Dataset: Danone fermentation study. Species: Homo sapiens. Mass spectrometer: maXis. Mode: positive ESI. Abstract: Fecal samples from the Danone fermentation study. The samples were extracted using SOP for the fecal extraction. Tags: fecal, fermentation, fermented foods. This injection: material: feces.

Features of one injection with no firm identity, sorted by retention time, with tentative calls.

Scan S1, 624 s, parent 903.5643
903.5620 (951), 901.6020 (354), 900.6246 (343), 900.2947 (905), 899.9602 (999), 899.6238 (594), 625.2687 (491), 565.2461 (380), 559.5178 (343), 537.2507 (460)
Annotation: Best ion formula, uncertain: C55H75N4O7+.

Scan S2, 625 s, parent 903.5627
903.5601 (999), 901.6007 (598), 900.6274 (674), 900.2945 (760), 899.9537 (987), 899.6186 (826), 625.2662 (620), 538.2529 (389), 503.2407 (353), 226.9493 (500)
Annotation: Best ion formula, uncertain: C55H75N4O7+. Much of the strong signal is not assigned to this ion.

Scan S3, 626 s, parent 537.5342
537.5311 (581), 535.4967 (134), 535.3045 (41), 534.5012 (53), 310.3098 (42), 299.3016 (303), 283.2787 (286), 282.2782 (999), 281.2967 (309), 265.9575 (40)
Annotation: The ion is C34H69N2O2+. This scan alone may not settle the call.

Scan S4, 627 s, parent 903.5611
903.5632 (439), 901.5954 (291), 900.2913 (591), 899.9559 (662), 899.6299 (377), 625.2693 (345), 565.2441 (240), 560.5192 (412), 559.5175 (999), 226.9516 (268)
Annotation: Best ion formula, uncertain: C55H75N4O7+. This spectrum alone may not be enough to confirm it.

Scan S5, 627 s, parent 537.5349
537.5334 (912, precursor), 535.4968 (107), 336.9260 (35), 300.3053 (72), 299.3069 (182, C18H39N2O+), 283.2798 (221), 282.2788 (999, C18H36NO+), 281.2942 (181, C18H37N2+), 265.9595 (40), 254.2447 (43)
Annotation: [M+H]+ of C34H68N2O2; a weak lead is N-[2-(hexadecanoylamino)ethyl]hexadecanamide, CCCCCCCCCCCCCCCC(=O)NCCNC(=O)CCCCCCCCCCCCCCC or something close to it. This scan alone may not settle the call.
Structure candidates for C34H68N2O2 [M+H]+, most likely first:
- N-[2-(hexadecanoylamino)ethyl]hexadecanamide, CCCCCCCCCCCCCCCC(=O)NCCNC(=O)CCCCCCCCCCCCCCC (0.70)
- something else (0.30)

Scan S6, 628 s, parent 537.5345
537.5356 (989, precursor), 535.5044 (56), 535.4293 (37), 534.4598 (27), 336.9175 (31), 299.3047 (364, C18H39N2O+), 284.2816 (26), 283.2812 (194), 282.2781 (999, C18H36NO+), 281.2964 (237, C18H37N2+)
Annotation: [M+H]+ of C34H68N2O2; a weak lead is N-[2-(hexadecanoylamino)ethyl]hexadecanamide, CCCCCCCCCCCCCCCC(=O)NCCNC(=O)CCCCCCCCCCCCCCC or something close to it. This scan alone may not settle the call.
Structure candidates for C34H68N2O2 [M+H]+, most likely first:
- N-[2-(hexadecanoylamino)ethyl]hexadecanamide, CCCCCCCCCCCCCCCC(=O)NCCNC(=O)CCCCCCCCCCCCCCC (0.70)
- something else (0.30)

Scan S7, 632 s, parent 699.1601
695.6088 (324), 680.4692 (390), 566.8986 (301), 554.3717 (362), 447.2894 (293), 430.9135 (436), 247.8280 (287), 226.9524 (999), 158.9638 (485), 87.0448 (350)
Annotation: By mass alone: 87.0448 C4H7O2+.

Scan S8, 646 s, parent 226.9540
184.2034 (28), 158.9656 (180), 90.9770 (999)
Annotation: Likely salt cluster ion: C3HO4F3Na3+.

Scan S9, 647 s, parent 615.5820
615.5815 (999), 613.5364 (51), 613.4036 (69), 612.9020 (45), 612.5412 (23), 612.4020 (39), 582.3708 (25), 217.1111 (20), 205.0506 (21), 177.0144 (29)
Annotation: Best ion formula, uncertain: C38H76N2NaO2+. This ion alone may not settle the call.

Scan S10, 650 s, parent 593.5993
593.6061 (452), 590.6095 (148), 338.3412 (106, C22H44NO+), 327.3284 (120), 312.3162 (109), 311.3002 (204), 310.3092 (999, C20H40NO+), 309.3393 (154), 233.0079 (109), 226.9478 (246)
Annotation: Best ion formula, uncertain: C38H77N2O2+.
Structure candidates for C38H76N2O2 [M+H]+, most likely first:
- CCCCCCCCCCCCCCCCCC(=O)NCCNC(=O)CCCCCCCCCCCCCCCCC (0.44)
- CC(C)CCCCCCCCCCCCCCC(=O)NCCNC(=O)CCCCCCCCCCCCCCC(C)C (0.03)
- something else (0.53)

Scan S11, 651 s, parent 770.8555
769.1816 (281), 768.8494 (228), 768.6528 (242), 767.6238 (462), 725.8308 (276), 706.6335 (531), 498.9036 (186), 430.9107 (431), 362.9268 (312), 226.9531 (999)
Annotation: Likely salt cluster ion: C11H7O18F6Na10+. This scan alone may not settle the call.

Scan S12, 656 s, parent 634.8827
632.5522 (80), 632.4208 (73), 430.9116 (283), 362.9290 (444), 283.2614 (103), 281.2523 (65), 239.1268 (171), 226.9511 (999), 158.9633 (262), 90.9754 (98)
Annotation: Reads as inorganic or metal-containing ion.

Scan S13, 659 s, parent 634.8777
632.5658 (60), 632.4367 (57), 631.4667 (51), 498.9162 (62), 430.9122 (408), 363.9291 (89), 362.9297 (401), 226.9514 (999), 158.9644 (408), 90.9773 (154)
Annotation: Reads as inorganic or metal-containing ion.

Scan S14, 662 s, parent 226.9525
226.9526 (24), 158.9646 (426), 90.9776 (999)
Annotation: Likely salt cluster ion: C3HO4F3Na3+.

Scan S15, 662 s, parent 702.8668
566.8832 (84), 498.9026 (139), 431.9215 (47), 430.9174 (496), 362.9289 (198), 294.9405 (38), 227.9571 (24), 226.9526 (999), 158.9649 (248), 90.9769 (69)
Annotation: Likely salt cluster ion: C10H6O16F6Na9+.

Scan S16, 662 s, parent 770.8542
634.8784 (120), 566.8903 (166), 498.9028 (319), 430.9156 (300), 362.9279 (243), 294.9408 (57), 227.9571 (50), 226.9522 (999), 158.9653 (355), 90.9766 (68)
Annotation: Likely salt cluster ion: C11H7O18F6Na10+.

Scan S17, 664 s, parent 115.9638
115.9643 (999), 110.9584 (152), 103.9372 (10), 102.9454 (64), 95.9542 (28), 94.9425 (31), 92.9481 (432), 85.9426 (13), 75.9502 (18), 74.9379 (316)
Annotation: Reads as inorganic or metal-containing ion.

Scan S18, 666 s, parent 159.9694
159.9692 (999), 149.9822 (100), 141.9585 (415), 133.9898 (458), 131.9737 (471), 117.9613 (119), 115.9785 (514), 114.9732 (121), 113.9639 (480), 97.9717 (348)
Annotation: Reads as inorganic or metal-containing ion.

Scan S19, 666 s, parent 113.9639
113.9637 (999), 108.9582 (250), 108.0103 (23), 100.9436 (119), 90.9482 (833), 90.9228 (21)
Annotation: Reads as inorganic or metal-containing ion.

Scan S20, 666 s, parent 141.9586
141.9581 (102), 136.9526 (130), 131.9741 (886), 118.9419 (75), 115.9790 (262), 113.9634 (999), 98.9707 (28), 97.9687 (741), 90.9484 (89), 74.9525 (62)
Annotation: Reads as inorganic or metal-containing ion.

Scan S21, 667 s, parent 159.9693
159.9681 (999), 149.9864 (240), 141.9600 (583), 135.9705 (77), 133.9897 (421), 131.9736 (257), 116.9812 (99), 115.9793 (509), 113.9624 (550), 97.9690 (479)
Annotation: Reads as inorganic or metal-containing ion.

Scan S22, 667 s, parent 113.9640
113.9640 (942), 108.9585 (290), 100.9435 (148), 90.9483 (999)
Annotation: Likely iron adduct ion: FeC2H4NO+.

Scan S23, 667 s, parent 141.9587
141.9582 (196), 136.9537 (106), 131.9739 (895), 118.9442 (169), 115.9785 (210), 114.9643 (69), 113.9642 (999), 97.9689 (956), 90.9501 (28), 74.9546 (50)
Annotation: Reads as inorganic or metal-containing ion.

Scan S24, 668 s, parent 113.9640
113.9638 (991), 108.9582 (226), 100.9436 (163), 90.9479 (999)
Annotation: Likely iron adduct ion: FeC2H4NO+.

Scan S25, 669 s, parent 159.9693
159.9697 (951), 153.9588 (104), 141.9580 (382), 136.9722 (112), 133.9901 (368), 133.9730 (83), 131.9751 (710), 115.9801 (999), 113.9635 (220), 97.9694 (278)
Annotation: Reads as inorganic or metal-containing ion.

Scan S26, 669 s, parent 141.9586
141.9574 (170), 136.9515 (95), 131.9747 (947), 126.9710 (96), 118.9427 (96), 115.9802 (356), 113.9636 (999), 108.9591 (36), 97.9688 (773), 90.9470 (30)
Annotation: Reads as inorganic or metal-containing ion.

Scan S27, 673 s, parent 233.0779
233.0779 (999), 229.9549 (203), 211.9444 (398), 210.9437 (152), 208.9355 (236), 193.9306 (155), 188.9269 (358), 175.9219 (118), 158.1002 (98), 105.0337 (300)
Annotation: Best ion formula, uncertain: C11H14NaO4+. This ion alone may not settle the call. Much of the strong signal is not assigned to this ion.

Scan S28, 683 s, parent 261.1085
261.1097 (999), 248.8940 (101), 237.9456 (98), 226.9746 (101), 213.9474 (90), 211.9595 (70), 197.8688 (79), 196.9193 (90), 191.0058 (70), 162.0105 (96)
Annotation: Best ion formula, uncertain: C13H18NaO4+. This ion alone may not settle the call.

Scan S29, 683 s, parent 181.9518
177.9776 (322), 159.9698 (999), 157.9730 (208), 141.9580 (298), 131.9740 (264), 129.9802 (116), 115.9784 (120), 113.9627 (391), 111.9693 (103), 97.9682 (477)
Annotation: Reads as inorganic or metal-containing ion.

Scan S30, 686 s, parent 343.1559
302.8746 (65), 281.8939 (44), 280.9041 (44), 211.9919 (47), 165.0813 (62), 164.0784 (224), 163.0752 (999, C10H11O2+), 135.0854 (56), 106.0535 (45), 105.0336 (224, C7H5O+)
Annotation: [M+H]+ of C20H22O5; a weak lead is Di(propylene glycol) dibenzoate, CC(COCC(C)OC(=O)c1ccccc1)OC(=O)c1ccccc1 or something close to it. This scan alone may not settle the call.
Structure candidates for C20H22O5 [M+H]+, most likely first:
- Di(propylene glycol) dibenzoate, CC(COCC(C)OC(=O)c1ccccc1)OC(=O)c1ccccc1 (0.42)
- 3-(3-benzoyloxypropoxy)propyl benzoate, O=C(OCCCOCCCOC(=O)c1ccccc1)c1ccccc1 (0.05)
- 2-(2-benzoyloxypropoxy)propyl benzoate, CC(COC(=O)c1ccccc1)OCC(C)OC(=O)c1ccccc1 (0.05)
- something else (0.48)

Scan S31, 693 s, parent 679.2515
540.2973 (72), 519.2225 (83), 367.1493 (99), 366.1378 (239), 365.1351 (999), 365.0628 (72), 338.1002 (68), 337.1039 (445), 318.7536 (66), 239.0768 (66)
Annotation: Tentative formulas, best first: C38H40NaO10+, score 0.13.

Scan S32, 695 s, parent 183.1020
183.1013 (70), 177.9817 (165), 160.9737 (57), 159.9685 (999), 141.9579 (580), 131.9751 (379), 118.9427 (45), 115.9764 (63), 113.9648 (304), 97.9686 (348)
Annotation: Reads as inorganic or metal-containing ion.

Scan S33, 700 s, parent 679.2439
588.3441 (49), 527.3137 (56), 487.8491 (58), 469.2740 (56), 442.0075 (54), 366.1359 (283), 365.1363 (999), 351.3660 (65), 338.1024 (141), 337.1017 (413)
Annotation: Best ion formula, uncertain: C35H35N8O5S+. This scan alone may not settle the call.
Structure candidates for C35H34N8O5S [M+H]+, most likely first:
- [C-]#[N+]C(=Cc1cc2c(s1)-c1ccc(N(C)CCOC(=O)NCc3ccc(COc4nc(N)nc5nc[nH]c45)cc3)cc1C2(C)C)C(=O)OC (0.20)
- COC(=O)C(C#N)=Cc1cc2c(s1)-c1ccc(N(C)CCOC(=O)NCc3ccc(COc4nc(N)nc5nc[nH]c45)cc3)cc1C2(C)C (0.06)
- something else (0.74)

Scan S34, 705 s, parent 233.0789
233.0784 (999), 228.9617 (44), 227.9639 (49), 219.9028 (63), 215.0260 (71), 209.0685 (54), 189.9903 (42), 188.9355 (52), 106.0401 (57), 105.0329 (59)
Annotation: The ion is C11H14NaO4+. This ion alone may not settle the call.
